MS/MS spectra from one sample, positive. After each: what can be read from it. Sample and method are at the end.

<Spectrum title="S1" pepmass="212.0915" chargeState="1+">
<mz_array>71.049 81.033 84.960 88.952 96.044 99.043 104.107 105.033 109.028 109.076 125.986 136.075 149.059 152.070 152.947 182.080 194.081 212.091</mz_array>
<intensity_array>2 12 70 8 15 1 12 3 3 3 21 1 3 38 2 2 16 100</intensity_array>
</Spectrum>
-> The ion is C10H14NO4+. Eluted at 68 s.

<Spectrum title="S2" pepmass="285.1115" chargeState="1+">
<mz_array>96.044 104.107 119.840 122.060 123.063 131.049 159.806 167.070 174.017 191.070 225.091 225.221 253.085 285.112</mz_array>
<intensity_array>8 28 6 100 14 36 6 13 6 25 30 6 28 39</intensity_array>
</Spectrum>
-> Neutral losses: CH4O to 253.085, C2H4O2 to 225.091. Small ions: 122.060 C7H8NO+, 104.107 C5H14NO+, 96.044 C5H6NO+. Possible markers: 104.107 (choline). Eluted at 71 s.

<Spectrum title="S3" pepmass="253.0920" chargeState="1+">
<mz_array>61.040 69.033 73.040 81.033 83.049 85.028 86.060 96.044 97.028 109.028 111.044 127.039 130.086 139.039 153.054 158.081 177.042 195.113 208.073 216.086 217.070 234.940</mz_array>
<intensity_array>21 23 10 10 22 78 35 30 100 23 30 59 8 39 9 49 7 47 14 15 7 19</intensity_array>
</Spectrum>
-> Small ions: 158.081 C7H12NO3+, 130.086 C6H12NO2+, 96.044 C5H6NO+, 86.060 C4H8NO+, 85.028 C4H5O2+, 83.049 C5H7O+, 73.040 C2H5N2O+, 69.033 C4H5O+. Eluted at 79 s.

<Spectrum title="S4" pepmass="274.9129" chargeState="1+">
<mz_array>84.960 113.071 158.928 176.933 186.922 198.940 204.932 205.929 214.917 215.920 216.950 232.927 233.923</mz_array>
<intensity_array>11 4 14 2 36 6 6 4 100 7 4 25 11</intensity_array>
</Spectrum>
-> Reads as inorganic or metal-containing ion. Confidence 0.80. Eluted at 58 s.

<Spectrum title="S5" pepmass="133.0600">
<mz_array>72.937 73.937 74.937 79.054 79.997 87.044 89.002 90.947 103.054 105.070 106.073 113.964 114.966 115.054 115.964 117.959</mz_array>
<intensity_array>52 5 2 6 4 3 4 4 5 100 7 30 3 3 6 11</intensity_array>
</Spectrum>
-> Not annotated. Eluted at 19 s.

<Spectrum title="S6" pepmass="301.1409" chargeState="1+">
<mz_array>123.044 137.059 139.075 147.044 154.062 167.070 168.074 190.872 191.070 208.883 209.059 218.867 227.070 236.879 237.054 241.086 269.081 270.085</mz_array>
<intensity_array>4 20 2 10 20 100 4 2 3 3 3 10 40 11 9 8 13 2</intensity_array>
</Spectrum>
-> Tentative composition C16H22NaO4+. Confidence 0.68. Eluted at 37 s.
Peak formulas, by exact mass: 137.059 = C8H9O2+; 147.044 = C9H7O2+; 154.062 = C8H10O3+•; 167.070 = C9H11O3+

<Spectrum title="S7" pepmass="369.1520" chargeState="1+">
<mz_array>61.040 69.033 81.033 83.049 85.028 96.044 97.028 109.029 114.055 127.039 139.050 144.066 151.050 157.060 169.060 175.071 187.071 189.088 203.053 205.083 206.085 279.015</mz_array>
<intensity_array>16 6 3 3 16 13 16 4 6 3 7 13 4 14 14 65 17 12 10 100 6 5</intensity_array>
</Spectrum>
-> Formula candidates: C14H21N6O6+ (93% of fragment height). Neutral losses: C6H12O6 to 189.088. Small ions: 169.060 C7H9N2O3+, 157.060 C6H9N2O3+, 144.066 C6H10NO3+, 139.050 C6H7N2O2+, 114.055 C5H8NO2+, 97.028 C5H5O2+, 96.044 C5H6NO+, 85.028 C4H5O2+, 69.033 C4H5O+. Eluted at 84 s.

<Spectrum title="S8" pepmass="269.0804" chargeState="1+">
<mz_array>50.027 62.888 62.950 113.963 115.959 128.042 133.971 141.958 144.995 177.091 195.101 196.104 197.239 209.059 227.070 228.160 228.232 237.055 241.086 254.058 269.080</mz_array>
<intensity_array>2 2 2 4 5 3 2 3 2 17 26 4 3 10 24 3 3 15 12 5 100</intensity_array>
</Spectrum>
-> Neutral losses: CO to 241.086, CH4O to 237.055, C2H2O to 227.070, C2H4O2 to 209.059. Eluted at 25 s.

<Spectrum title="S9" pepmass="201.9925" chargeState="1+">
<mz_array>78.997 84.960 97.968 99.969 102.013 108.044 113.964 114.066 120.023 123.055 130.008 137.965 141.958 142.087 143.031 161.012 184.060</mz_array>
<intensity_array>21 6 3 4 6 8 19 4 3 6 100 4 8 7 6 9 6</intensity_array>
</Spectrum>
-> Unknown. Eluted at 70 s.

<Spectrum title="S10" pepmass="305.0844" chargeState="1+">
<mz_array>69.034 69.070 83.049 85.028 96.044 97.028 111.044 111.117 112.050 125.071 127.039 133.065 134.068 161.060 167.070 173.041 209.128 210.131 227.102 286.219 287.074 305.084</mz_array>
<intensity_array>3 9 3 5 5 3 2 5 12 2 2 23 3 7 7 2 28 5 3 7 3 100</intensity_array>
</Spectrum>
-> Small ions: 167.070 C9H11O3+, 127.039 C6H7O3+, 125.071 C6H9N2O+, 112.050 C4H6N3O+, 111.044 C6H7O2+, 97.028 C5H5O2+, 96.044 C5H6NO+, 85.028 C4H5O2+, 83.049 C5H7O+, 69.070 C5H9+, 69.034 C4H5O+. Eluted at 84 s.

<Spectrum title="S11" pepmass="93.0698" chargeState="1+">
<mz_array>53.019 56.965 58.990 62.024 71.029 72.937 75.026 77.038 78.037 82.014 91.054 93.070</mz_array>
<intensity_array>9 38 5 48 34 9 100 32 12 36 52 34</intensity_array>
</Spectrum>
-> Tentative composition C7H9+. Much of the strong signal is not assigned to this ion. Eluted at 47 s.

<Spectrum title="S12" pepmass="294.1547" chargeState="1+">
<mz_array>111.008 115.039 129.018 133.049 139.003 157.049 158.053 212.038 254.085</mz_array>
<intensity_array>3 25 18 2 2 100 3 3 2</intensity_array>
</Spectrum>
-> [M+NH4]+ of C12H20O7, probably Triethyl citrate, CCOC(=O)CC(O)(CC(=O)OCC)C(=O)OCC. Likely class: Carboxylic acids and derivatives. Confidence 0.87. Eluted at 7 s.
Structure candidates for C12H20O7 [M+NH4]+, most likely first: Triethyl citrate, CCOC(=O)CC(O)(CC(=O)OCC)C(=O)OCC, p=87%; none of these, p=13%
Peak formulas, by exact mass: 115.039 = C5H7O3+; 129.018 = C5H5O4+; 157.049 = C7H9O4+

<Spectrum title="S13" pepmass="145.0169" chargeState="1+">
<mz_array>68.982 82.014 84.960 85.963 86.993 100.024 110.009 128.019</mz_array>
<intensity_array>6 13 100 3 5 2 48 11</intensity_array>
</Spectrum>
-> Likely magnesium adduct ion: MgC4H9O2S+. Confidence 0.67. Eluted at 59 s.

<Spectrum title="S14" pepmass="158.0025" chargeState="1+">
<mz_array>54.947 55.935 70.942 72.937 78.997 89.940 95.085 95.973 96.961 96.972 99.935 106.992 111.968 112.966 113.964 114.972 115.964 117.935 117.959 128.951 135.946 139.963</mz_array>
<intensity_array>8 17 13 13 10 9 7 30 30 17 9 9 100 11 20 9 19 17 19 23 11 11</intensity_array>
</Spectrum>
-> Reads as inorganic or metal-containing ion. Confidence 0.80. Eluted at 21 s.

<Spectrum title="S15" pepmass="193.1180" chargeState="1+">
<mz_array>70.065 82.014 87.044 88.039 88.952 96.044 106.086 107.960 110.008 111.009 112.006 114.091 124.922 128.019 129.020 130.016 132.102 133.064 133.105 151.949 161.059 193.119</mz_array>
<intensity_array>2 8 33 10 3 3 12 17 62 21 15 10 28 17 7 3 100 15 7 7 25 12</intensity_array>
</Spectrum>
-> Likely formula C7H16N2O4 ([M+H]+, ion C7H17N2O4+). Much of the strong signal is not assigned to this ion. Eluted at 67 s.

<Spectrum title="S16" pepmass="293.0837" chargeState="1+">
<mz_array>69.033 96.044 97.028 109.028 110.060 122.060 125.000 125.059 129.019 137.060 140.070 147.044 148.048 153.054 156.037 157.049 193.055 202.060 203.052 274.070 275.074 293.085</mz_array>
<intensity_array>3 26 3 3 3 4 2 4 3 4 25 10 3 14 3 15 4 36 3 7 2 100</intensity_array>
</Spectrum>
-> Tentative composition C15H17O4S+. This spectrum alone may not be enough to confirm it. Eluted at 77 s.

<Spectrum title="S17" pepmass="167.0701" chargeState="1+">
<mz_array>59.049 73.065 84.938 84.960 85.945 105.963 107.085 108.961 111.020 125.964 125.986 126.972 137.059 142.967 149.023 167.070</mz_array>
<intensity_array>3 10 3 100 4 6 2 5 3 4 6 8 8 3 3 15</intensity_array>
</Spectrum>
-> Likely formula C9H10O3 ([M+H]+, ion C9H11O3+). Much of the strong signal is not assigned to this ion. Eluted at 7 s.

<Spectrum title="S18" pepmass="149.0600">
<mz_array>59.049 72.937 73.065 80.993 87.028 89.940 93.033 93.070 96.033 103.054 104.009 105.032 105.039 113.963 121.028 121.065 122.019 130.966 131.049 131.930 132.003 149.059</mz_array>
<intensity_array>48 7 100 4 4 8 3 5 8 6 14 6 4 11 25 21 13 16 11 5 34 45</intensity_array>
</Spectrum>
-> The ion is C9H9O2+. Eluted at 8 s.

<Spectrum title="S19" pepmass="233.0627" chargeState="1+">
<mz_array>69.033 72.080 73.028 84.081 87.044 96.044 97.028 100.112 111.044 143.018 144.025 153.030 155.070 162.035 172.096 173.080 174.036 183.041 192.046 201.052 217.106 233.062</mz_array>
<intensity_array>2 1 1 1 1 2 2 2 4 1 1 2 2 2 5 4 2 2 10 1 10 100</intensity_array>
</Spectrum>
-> Small ions: 96.044 C5H6NO+, 87.044 C4H7O2+, 73.028 C3H5O2+, 69.033 C4H5O+. Eluted at 75 s.

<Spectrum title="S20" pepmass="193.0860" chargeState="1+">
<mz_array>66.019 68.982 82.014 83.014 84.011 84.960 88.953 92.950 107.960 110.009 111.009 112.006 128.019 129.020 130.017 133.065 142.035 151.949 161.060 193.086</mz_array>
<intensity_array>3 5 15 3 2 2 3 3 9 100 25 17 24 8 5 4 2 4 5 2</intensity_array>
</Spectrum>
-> The ion is C11H13O3+. A better scan would help confirm this. Much of the strong signal is not assigned to this ion. Eluted at 59 s.

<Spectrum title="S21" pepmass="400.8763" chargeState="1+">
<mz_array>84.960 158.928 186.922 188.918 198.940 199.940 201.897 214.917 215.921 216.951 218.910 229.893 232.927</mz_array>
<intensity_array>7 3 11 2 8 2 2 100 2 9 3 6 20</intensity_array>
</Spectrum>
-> Reads as inorganic or metal-containing ion. Confidence 0.80. Eluted at 57 s.

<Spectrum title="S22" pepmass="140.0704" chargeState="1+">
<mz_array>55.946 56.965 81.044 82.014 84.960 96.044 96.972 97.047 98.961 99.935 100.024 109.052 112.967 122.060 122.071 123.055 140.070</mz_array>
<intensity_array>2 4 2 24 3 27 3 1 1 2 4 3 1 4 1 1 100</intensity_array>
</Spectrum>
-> The ion is C7H10NO2+. Eluted at 68 s.

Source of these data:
Organisms in the study include: Bacteria, Fungi
MS platform: Q Exactive Plus
Method: reverse phase LC-MS/MS, Q Exactive Plus
Material: wood shavings extract
Study: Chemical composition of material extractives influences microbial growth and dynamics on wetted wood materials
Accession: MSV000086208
